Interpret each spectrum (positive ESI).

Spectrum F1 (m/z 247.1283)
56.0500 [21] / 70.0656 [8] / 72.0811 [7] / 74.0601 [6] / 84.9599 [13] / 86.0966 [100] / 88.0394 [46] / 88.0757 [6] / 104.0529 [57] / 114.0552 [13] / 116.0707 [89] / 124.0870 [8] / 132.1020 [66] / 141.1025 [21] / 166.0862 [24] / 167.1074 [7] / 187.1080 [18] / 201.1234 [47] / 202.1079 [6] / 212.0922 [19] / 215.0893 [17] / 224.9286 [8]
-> [M+H]+ of C10H18N2O5; a weak lead is Asp-Ile, CCC(C)C(NC(=O)C(N)CC(=O)O)C(=O)O or something close to it. Likely class: Carboxylic acids and derivatives. (p = 0.60). RT 0.6 min.
Peaks:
- m/z 56.0500 C3H6N+
- m/z 70.0656 C4H8N+
- m/z 72.0811 C4H10N+
- m/z 74.0601 C3H8NO+
- m/z 86.0966 C5H12N+
- m/z 88.0394 C3H6NO2+
- m/z 88.0757 C4H10NO+
- m/z 114.0552 C5H8NO2+
- m/z 116.0707 C5H10NO2+
- m/z 132.1020 C6H14NO2+
- m/z 141.1025 C7H13N2O+
- m/z 166.0862 C9H12NO2+ (loss of CH7NO3)
- m/z 187.1080 C8H15N2O3+ (loss of C2H4O2)
- m/z 201.1234 C9H17N2O3+ (loss of CH2O2)
- m/z 202.1079 C9H16NO4+ (loss of CH3NO)
- m/z 212.0922 C10H14NO4+ (loss of H2O + NH3)
Chance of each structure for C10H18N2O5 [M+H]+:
- Asp-Ile, CCC(C)C(NC(=O)C(N)CC(=O)O)C(=O)O, p=0.60
- aspartylleucine, CC(C)CC(NC(=O)C(N)CC(=O)O)C(=O)O, p=0.11
- something else, p=0.29

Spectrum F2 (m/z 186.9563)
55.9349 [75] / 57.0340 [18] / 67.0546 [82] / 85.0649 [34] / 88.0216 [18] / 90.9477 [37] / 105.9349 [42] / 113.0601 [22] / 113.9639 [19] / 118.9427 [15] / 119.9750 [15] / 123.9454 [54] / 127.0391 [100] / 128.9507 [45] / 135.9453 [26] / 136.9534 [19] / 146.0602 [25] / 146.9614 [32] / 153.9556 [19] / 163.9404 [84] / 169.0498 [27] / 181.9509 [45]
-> Likely inorganic or metal-containing ion. (p = 0.80). RT 0.7 min.

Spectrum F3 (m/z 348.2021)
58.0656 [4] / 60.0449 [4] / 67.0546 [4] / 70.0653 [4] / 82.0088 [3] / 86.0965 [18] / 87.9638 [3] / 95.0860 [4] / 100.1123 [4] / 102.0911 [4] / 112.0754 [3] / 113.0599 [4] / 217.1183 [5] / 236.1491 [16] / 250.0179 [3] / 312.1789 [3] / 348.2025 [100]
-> Best ion formula, uncertain: C16H30NO7+. This spectrum alone may not be enough to confirm it. (p = 0.57). RT 0.6 min.
Peaks:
- m/z 67.0546 C5H7+
- m/z 95.0860 C7H11+
- m/z 113.0599 C6H9O2+
- m/z 236.1491 C10H22NO5+
- m/z 312.1789 C16H26NO5+ (loss of 2 H2O)
- m/z 348.2025 precursor

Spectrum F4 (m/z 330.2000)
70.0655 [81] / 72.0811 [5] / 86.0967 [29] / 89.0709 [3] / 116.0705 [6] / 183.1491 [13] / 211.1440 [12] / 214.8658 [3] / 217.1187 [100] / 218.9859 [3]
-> [M+H]+ of C15H27N3O5; a weak lead is Ile-Pro-Thr, CCC(C)C(N)C(=O)N1CCCC1C(=O)NC(C(=O)O)C(C)O or something close to it. (p = 0.61). RT 0.8 min.
Peaks:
- m/z 70.0655 C4H8N+
- m/z 72.0811 C4H10N+
- m/z 86.0967 C5H12N+
- m/z 116.0705 C5H10NO2+
- m/z 183.1491 C10H19N2O+
- m/z 211.1440 C11H19N2O2+
- m/z 217.1187 C9H17N2O4+
Chance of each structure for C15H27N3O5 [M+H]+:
- Ile-Pro-Thr, CCC(C)C(N)C(=O)N1CCCC1C(=O)NC(C(=O)O)C(C)O, p=0.61
- Leu-Pro-Thr, CC(C)CC(N)C(=O)N1CCCC1C(=O)NC(C(=O)O)C(C)O, p=0.12
- something else, p=0.27

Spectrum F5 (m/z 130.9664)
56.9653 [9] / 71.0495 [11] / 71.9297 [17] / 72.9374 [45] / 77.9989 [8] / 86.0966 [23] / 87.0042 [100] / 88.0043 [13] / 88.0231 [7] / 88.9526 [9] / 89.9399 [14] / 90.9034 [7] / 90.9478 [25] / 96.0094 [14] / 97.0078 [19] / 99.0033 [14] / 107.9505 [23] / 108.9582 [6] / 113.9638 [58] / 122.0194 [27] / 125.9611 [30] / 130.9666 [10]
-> Probably not a sample metabolite as such: iron adduct ion, FeC2H5NO2+. (p = 0.97). RT 0.6 min.

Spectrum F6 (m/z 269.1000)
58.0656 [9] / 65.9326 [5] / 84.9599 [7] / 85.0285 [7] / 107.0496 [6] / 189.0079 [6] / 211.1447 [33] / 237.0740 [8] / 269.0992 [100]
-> Best ion formula, uncertain: C11H18NaO6+. Another ion of the same compound would help confirm this. RT 0.6 min.

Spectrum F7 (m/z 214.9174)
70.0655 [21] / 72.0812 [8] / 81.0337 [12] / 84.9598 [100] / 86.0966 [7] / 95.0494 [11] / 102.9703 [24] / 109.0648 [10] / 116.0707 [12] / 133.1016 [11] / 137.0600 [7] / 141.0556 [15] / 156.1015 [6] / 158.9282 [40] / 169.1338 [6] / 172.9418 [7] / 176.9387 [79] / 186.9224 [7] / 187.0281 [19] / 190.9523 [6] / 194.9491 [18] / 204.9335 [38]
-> Likely inorganic or metal-containing ion. (p = 0.80). RT 0.7 min.

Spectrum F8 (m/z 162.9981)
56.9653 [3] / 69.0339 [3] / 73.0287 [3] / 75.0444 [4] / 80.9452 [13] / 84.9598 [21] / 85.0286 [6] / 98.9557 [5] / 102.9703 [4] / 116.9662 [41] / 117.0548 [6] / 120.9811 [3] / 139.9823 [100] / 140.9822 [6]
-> Likely inorganic or metal-containing ion. This scan alone may not settle the call. (p = 0.78). RT 0.6 min.

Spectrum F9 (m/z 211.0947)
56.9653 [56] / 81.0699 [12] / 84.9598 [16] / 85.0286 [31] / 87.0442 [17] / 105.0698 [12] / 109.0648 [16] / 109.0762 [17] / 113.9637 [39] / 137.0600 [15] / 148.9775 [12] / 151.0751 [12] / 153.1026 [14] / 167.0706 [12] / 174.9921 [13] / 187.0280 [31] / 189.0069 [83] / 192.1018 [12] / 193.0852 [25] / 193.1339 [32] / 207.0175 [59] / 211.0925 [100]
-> Precursor loses H2O to 193.0852. By mass alone: 153.1026 C8H13N2O+, 109.0762 C6H9N2+, 105.0698 C8H9+, 87.0442 C4H7O2+, 85.0286 C4H5O2+, 81.0699 C6H9+. No formula scored well. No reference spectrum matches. RT 0.6 min.

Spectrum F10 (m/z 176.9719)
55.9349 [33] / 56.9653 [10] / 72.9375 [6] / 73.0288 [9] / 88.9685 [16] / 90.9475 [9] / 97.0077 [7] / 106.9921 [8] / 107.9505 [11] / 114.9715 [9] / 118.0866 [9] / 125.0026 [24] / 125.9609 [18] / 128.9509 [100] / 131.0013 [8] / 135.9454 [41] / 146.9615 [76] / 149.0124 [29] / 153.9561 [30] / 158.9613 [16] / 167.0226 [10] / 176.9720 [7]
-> Likely inorganic or metal-containing ion. (p = 0.80). RT 0.9 min.

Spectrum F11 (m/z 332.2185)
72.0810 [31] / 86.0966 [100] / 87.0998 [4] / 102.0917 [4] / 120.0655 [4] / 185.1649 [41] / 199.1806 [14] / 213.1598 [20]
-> Likely formula C15H29N3O5 ([M+H]+, ion C15H30N3O5+). Likely class: Polypeptides. (p = 0.96). RT 0.8 min.
Peaks:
- m/z 72.0810 C4H10N+
- m/z 86.0966 C5H12N+
- m/z 120.0655 C4H10NO3+
- m/z 185.1649 C10H21N2O+
- m/z 199.1806 C11H23N2O+
- m/z 213.1598 C11H21N2O2+
Chance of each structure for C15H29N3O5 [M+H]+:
- Ile-Ile-Ser, CCC(C)C(N)C(=O)NC(C(=O)NC(CO)C(=O)O)C(C)CC, p=0.09
- Ile-Leu-Ser, CCC(C)C(N)C(=O)NC(CC(C)C)C(=O)NC(CO)C(=O)O, p=0.08
- Leu-Ile-Ser, CCC(C)C(NC(=O)C(N)CC(C)C)C(=O)NC(CO)C(=O)O, p=0.07
- Leu-Leu-Ser, CC(C)CC(N)C(=O)NC(CC(C)C)C(=O)NC(CO)C(=O)O, p=0.05
- something else, p=0.71

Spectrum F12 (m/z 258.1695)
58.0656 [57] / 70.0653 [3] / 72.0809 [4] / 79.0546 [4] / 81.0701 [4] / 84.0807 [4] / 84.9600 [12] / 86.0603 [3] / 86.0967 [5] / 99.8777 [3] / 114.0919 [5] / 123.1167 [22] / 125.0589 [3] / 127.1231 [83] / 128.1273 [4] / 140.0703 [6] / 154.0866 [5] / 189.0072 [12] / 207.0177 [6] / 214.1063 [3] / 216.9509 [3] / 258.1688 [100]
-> Best ion formula, uncertain: C13H24NO4+. This scan alone may not settle the call. RT 0.6 min.

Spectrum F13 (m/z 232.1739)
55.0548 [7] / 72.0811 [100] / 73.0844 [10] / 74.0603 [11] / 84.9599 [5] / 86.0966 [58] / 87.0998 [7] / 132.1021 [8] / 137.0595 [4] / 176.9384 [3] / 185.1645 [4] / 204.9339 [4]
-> [M+H]+ of C11H22N2O3; a weak lead is ValylIsoleucine, CCC(C)C(NC(=O)C(N)C(C)C)C(=O)O or something close to it. Likely class: Carboxylic acids and derivatives. The selected precursor is its M+1 isotope peak. (p = 0.51). RT 0.9 min.

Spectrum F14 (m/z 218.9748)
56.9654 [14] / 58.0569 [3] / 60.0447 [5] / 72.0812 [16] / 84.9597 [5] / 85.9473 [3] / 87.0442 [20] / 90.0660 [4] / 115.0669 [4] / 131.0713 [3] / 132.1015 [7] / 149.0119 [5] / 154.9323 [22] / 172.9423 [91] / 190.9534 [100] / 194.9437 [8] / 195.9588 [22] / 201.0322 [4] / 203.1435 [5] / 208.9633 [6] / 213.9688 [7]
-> Likely inorganic or metal-containing ion. (p = 0.80). RT 0.7 min.

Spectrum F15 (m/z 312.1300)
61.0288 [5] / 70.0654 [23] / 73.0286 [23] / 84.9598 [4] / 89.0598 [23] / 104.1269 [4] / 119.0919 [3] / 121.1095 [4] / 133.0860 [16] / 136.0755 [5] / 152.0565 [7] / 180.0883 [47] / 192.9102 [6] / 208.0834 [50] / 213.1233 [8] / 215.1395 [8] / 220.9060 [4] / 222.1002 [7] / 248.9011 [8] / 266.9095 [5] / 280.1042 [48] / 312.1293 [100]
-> [M+H]+ of C12H17N5O5; a weak lead is N2,N2-Dimethylguanosine, CN(C)c1nc2c(ncn2C2OC(CO)C(O)C2O)c(=O)[nH]1 or something close to it. Likely class: Purine nucleosides. This scan alone may not settle the call. (p = 0.50). RT 0.6 min.
Peaks:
- m/z 61.0288 C2H5O2+
- m/z 70.0654 C4H8N+
- m/z 73.0286 C3H5O2+
- m/z 89.0598 C4H9O2+
- m/z 133.0860 C6H13O3+
- m/z 136.0755 C8H10NO+
- m/z 152.0565 C5H6N5O+
- m/z 180.0883 C7H10N5O+
- m/z 208.0834 C8H10N5O2+
- m/z 213.1233 C10H17N2O3+ (loss of C2HN3O2)
- m/z 222.1002 C11H14N2O3+•
- m/z 280.1042 C11H14N5O4+ (loss of CH4O)
- m/z 312.1293 precursor
Chance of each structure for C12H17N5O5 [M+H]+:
- N2,N2-Dimethylguanosine, CN(C)c1nc2c(ncn2C2OC(CO)C(O)C2O)c(=O)[nH]1, p=0.16
- OCCNc1ncnc2c1ncn2C1OC(CO)C(O)C1O, p=0.03
- something else, p=0.81

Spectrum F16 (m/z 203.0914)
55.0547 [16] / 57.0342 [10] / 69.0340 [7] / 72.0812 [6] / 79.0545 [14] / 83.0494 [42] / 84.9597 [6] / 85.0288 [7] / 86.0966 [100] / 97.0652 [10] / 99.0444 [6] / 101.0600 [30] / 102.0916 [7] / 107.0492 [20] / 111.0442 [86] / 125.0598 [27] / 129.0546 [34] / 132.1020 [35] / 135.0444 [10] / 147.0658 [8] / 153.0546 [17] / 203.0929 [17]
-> By mass alone: 101.0600 C5H9O2+, 99.0444 C5H7O2+, 97.0652 C6H9O+, 85.0288 C4H5O2+, 79.0545 C6H7+, 72.0812 C4H10N+, 69.0340 C4H5O+, 57.0342 C3H5O+, 55.0547 C4H7+. No formula scored well. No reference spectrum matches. RT 0.7 min.

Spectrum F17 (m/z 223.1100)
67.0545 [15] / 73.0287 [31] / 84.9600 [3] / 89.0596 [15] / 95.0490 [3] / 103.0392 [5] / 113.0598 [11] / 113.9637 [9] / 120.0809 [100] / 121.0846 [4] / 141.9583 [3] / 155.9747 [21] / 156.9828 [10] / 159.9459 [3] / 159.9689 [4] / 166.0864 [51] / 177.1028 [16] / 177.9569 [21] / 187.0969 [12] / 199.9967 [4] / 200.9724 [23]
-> By mass alone: 89.0596 C4H9O2+, 73.0287 C3H5O2+, 67.0545 C5H7+. Commonly read as 89.0596 (polyethylene glycol unit), though other structures fit. No formula scored well. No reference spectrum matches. RT 0.8 min.

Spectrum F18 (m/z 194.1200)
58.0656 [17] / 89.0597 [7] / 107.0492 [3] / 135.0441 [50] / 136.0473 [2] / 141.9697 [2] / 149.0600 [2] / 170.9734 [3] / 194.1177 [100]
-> Likely formula C11H15NO2 ([M+H]+, ion C11H16NO2+). (p = 0.84). RT 0.8 min.
Peaks:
- m/z 58.0656 C3H8N+
- m/z 107.0492 C7H7O+ (loss of C4H9NO)
- m/z 135.0441 C8H7O2+ (loss of C3H9N)
- m/z 194.1177 precursor
Chance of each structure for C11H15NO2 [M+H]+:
- Butyl 4-aminobenzoate, CCCCOC(=O)c1ccc(N)cc1, p=0.20
- pentyl pyridine-4-carboxylate, CCCCCOC(=O)c1ccncc1, p=0.04
- something else, p=0.76

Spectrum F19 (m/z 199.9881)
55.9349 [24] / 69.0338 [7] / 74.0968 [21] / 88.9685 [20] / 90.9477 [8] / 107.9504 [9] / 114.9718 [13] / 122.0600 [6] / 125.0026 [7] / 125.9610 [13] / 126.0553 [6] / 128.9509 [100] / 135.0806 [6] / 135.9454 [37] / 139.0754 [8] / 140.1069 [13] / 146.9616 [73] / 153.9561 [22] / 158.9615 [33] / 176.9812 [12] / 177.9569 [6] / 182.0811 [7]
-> Likely inorganic or metal-containing ion. (p = 0.80). RT 0.6 min.

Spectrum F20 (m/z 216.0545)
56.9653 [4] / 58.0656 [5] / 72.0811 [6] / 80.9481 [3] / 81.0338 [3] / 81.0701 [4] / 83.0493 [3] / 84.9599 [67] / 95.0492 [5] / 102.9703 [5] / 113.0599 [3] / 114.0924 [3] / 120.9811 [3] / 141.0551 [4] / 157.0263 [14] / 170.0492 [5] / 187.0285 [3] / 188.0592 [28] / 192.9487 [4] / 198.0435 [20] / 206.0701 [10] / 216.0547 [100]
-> Probably not a sample metabolite as such: calcium adduct ion, CaC8H13N2ONa+. (p = 0.62). RT 0.9 min.

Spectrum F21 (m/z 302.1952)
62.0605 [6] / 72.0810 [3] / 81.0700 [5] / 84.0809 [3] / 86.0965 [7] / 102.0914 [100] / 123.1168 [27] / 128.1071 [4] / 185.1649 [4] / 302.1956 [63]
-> [M+H]+ of C15H27NO5; best candidate, uncertain: CC1(C)CC(OC(=O)CCC(=O)O)CC(C)(C)N1CCO. (p = 0.65). RT 0.8 min.
Peaks:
- m/z 62.0605 C2H8NO+
- m/z 81.0700 C6H9+
- m/z 86.0965 C5H12N+
- m/z 102.0914 C5H12NO+
- m/z 123.1168 C9H15+
- m/z 302.1956 precursor
Chance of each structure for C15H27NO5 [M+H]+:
- CC1(C)CC(OC(=O)CCC(=O)O)CC(C)(C)N1CCO, p=0.65
- CC1(C)CC(O)CC(C)(C)N1CCOC(=O)CCC(=O)O, p=0.05
- CCON1C(C)(C)CC(OC(=O)CCC(=O)O)CC1(C)C, p=0.04
- CC(O)N1C(C)(C)CC(OC(=O)CCC(=O)O)CC1(C)C, p=0.03
- something else, p=0.23

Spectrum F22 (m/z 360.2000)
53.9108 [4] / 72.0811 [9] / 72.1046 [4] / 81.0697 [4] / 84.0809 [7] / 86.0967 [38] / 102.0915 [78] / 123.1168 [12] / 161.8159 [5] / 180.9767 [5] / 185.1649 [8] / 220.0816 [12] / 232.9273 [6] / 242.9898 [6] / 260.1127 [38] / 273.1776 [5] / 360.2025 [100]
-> Likely formula C17H29NO7 ([M+H]+, ion C17H30NO7+). This scan alone may not settle the call. (p = 0.81). RT 0.9 min.
Peaks:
- m/z 72.0811 C4H10N+
- m/z 81.0697 C6H9+
- m/z 84.0809 C5H10N+
- m/z 86.0967 C5H12N+
- m/z 102.0915 C5H12NO+
- m/z 123.1168 C9H15+
- m/z 220.0816 C8H14NO6+
- m/z 260.1127 C11H18NO6+
- m/z 360.2025 precursor
Chance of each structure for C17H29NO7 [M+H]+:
- CC1(C)CC(OC(=O)CC(CC(=O)O)C(=O)O)CC(C)(C)N1CCO (in silico), p=0.11
- something else, p=0.89

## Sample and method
Source given for the study: environmental samples
Instrument: Q Exactive
Preparation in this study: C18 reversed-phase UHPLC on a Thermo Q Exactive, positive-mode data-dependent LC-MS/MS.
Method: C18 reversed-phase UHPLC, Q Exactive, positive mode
Title: EMP 500 Metabolomics
Keywords: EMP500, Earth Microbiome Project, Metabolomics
